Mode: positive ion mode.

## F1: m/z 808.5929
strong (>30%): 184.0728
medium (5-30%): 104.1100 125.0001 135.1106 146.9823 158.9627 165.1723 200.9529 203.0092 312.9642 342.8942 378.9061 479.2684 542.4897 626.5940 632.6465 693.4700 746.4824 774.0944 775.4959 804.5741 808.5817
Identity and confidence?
Probably PC 38:5, C46H82NO8P, as [M+H]+. (p = 0.75). RT = 12.8 min.
Annotated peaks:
- m/z 125.0001 C2H6O4P+
- m/z 146.9823 C4H4O4P+
- m/z 184.0728 C5H15NO4P+
- m/z 203.0092 C7H8O5P+
- m/z 808.5817 C46H83NO8P+ (precursor)

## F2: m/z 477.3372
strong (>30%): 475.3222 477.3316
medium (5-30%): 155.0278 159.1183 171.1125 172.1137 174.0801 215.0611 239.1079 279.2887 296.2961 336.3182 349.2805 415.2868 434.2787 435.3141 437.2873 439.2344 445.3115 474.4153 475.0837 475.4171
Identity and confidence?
Mass differences fit CH4O to 445.3115, C2H8NO4P to 336.3182. RT = 13.1 min

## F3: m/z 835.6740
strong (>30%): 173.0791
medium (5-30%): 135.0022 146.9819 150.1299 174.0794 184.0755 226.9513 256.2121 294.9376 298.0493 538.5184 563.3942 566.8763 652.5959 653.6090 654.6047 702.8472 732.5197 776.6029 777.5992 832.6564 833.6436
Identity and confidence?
Tentative composition C49H92N2O6P+. Much of the strong signal is not assigned to this ion. RT = 13.5 min

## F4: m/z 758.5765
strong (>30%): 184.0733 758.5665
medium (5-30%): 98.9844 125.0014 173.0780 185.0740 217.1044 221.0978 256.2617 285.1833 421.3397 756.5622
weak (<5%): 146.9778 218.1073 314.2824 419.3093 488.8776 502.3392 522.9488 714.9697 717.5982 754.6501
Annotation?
Probably PC 34:2, C42H80NO8P, as [M+H]+. (p = 0.75). RT = 13.1 min.
Annotated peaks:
- m/z 98.9844 H4O4P+
- m/z 217.1044 C10H17O5+
- m/z 221.0978 C16H13O+
- m/z 256.2617 C16H34NO+
- m/z 314.2824 C22H36N+

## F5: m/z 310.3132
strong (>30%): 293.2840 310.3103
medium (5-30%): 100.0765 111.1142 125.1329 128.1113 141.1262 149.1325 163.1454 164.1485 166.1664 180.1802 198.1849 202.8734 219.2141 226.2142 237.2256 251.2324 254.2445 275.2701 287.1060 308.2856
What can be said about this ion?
Tentative composition C20H40NO+. RT = 12.6 min

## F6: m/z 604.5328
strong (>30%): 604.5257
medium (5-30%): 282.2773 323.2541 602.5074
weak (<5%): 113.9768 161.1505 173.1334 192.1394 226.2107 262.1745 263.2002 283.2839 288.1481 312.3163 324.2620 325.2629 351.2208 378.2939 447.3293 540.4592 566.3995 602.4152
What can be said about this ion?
Tentative composition C36H71NNaO4+. This ion alone may not settle the call. RT = 12.4 min

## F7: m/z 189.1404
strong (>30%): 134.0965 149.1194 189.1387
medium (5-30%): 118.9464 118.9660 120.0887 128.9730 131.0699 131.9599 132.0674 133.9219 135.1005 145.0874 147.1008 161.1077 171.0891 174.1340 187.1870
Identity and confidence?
Composition C12H17N2+; not identified further. This scan alone may not settle the call. (p = 0.96). RT = 13.5 min.
Annotated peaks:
- m/z 134.0965 C9H12N+ loss of C3H5N
- m/z 161.1077 C10H13N2+ loss of C2H4
- m/z 189.1387 C12H17N2+ (precursor)

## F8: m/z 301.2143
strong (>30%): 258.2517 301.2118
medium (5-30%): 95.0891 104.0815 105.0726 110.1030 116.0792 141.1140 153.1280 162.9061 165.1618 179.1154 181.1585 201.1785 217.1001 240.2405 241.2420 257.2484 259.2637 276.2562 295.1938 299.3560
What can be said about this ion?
Unassigned. RT = 12.4 min

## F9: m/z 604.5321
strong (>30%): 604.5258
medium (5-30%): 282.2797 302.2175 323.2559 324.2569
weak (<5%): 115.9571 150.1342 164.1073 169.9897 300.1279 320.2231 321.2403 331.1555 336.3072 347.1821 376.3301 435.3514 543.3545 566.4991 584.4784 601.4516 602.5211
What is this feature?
Tentative composition C36H71NNaO4+. This ion alone may not settle the call. RT = 12.3 min

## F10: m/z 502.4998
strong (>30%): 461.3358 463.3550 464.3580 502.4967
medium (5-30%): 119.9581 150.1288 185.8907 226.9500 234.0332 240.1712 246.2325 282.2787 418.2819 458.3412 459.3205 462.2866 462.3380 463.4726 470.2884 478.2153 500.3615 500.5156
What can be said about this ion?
Tentative composition C32H65NNaO+. This ion alone may not settle the call. Much of the strong signal is not assigned to this ion. RT = 13.6 min

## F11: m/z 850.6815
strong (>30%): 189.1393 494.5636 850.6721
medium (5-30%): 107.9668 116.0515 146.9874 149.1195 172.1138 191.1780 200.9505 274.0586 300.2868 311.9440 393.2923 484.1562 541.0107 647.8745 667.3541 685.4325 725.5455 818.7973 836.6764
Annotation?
Tentative composition C48H93NNaO9+. This ion alone may not settle the call. RT = 13.4 min

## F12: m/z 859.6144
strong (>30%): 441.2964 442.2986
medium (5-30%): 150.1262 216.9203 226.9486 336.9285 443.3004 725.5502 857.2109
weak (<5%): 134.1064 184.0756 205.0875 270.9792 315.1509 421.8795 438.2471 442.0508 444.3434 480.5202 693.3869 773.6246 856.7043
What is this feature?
Composition C52H84NaO8+; not identified further. This scan alone may not settle the call. (p = 0.96). RT = 13.6 min.
Annotated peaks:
- m/z 205.0875 C12H13O3+
Structure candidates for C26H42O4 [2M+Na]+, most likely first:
- Diisononyl phthalate, CC(C)CCCCCCOC(=O)c1ccccc1C(=O)OCCCCCCC(C)C 30%
- Bis(3,5,5-trimethylhexyl) phthalate, CC(CCOC(=O)c1ccccc1C(=O)OCCC(C)CC(C)(C)C)CC(C)(C)C 10%
- Dinonyl phthalate, CCCCCCCCCOC(=O)c1ccccc1C(=O)OCCCCCCCCC 9%
- bis(2,4-dimethylheptyl) benzene-1,2-dicarboxylate, CCCC(C)CC(C)COC(=O)c1ccccc1C(=O)OCC(C)CC(C)CCC 7%
- bis(2,6-dimethylheptyl) benzene-1,2-dicarboxylate, CC(C)CCCC(C)COC(=O)c1ccccc1C(=O)OCC(C)CCCC(C)C 3%
- none of these 41%

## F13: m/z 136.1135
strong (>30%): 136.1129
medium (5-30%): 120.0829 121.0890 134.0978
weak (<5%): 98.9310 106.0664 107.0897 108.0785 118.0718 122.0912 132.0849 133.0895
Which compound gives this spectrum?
Composition C9H14N+; not identified further. This scan alone may not settle the call. RT = 12.9 min

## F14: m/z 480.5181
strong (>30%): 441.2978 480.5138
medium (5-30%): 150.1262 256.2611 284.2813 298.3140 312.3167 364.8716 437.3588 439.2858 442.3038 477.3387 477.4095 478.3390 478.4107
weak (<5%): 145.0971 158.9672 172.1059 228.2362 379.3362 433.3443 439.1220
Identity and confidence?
Tentative composition C32H66NO+. This scan alone may not settle the call. RT = 13.5 min

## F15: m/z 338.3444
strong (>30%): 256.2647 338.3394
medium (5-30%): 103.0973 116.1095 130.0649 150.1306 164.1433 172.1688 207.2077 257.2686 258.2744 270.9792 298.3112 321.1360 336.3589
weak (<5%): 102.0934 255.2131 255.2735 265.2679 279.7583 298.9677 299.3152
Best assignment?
Tentative composition C22H44NO+. RT = 13.1 min

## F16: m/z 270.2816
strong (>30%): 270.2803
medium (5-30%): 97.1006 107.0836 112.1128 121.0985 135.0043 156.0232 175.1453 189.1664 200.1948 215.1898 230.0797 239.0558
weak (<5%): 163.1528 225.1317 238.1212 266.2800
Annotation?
Fragments with one fitting formula: 112.1128 C7H14N+, 97.1006 C7H13+. RT = 12.9 min

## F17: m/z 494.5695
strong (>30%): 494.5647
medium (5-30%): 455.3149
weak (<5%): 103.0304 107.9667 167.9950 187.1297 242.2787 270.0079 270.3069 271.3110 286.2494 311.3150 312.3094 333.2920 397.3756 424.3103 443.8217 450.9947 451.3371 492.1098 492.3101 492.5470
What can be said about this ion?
Tentative composition C34H72N+. This scan alone may not settle the call. RT = 12.4 min

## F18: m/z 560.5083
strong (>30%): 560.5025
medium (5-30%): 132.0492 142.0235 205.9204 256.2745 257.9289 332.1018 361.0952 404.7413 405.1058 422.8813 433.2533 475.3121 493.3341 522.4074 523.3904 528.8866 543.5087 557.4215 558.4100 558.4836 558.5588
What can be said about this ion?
Tentative composition C34H67NNaO3+. This ion alone may not settle the call. Much of the strong signal is not assigned to this ion. RT = 13.2 min

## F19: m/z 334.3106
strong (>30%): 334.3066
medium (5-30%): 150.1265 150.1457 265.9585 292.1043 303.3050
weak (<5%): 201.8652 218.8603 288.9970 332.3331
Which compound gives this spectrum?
Tentative composition C20H41NNaO+. This ion alone may not settle the call. RT = 13.3 min

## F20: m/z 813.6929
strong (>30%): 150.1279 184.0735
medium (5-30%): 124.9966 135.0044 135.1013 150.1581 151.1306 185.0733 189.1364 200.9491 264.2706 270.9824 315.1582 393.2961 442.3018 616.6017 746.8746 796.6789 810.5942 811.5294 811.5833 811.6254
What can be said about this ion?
Tentatively the lipid SM 42:2;O2 (C47H93N2O6P, [M+H]+). (p = 0.58). RT = 13.6 min.
Annotated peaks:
- m/z 124.9966 C4HN2O3+
- m/z 135.1013 C6H15O3+
- m/z 150.1279 C10H16N+
- m/z 189.1364 C12H17N2+
- m/z 264.2706 C18H34N+
- m/z 616.6017 C41H78NO2+ loss of C6H16NO4P

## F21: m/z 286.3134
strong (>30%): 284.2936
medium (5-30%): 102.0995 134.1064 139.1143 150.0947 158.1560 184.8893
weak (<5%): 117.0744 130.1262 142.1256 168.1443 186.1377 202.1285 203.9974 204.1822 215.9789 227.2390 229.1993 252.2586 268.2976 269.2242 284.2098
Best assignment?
Tentative composition C18H40NO+. This scan alone may not settle the call. RT = 12.6 min

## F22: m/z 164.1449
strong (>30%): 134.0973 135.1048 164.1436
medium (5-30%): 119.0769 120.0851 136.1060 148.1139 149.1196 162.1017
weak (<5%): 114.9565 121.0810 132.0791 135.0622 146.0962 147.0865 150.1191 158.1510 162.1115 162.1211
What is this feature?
Ion C11H18N+, likely [M+H]+ of C11H17N; structure open. This scan alone may not settle the call. (p = 0.91). RT = 13.1 min.
Annotated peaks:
- m/z 134.0973 C9H12N+ loss of C2H6
- m/z 164.1436 C11H18N+ (precursor)

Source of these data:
Species: Fusobacterium nucleatum
Instrument: maXis
Material: biofilm extract
Dataset: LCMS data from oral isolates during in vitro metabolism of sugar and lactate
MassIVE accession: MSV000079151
